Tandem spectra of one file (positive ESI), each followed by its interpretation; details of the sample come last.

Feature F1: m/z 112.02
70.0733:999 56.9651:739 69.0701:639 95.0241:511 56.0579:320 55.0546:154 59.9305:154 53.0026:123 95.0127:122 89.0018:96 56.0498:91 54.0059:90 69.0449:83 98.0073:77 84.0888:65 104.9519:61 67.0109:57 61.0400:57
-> Unknown. Retention 1556 s.

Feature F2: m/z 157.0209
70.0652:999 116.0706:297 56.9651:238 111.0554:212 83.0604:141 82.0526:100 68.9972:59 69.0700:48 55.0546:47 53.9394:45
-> Unassigned. Retention 1556 s.

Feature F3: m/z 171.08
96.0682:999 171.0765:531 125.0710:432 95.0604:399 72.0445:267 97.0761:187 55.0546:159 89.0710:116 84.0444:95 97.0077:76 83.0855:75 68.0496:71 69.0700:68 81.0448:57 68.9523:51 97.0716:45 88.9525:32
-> Fragments with one fitting formula: 83.0855 C6H11+, 69.0700 C5H9+, 55.0546 C4H7+. Retention 1557 s.

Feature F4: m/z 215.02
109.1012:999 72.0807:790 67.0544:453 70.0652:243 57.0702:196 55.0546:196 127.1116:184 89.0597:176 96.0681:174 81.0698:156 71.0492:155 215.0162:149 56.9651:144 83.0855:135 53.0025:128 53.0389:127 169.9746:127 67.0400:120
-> Fragments with one fitting formula: 71.0492 C4H7O+, 67.0544 C5H7+, 55.0546 C4H7+, 53.0389 C4H5+. Retention 1560 s.

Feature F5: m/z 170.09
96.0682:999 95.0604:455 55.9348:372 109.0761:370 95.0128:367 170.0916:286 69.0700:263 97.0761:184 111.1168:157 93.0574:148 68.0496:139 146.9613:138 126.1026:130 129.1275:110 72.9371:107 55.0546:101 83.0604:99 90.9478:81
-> Unassigned. Retention 1561 s.

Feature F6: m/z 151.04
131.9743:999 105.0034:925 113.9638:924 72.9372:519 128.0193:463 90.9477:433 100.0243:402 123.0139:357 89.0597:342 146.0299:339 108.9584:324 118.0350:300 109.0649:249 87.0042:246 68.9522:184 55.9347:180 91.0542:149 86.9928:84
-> Fragments with one fitting formula: 91.0542 C7H7+, 89.0597 C4H9O2+. Often a marker: 89.0597 (polyethylene glycol unit); isomers are possible. Retention 1561 s.

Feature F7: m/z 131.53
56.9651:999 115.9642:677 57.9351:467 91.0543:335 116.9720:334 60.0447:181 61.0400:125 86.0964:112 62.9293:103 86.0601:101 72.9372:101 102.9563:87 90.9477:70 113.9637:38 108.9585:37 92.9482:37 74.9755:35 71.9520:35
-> Likely inorganic or metal-containing ion. Retention 1562 s.

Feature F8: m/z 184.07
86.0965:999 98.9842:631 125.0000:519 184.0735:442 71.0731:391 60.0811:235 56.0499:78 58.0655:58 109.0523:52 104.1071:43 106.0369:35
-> Fragments with one fitting formula: 60.0811 C3H10N+, 58.0655 C3H8N+, 56.0499 C3H6N+. Retention 1566 s.

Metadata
MS platform: Q Exactive
Method: MS/MS fragmentation, positive mode
Material: metabolite standard mixture 2 (amino acids, organic acids, sugars, lactones, carnitine, choline)
Run type: standard
Study: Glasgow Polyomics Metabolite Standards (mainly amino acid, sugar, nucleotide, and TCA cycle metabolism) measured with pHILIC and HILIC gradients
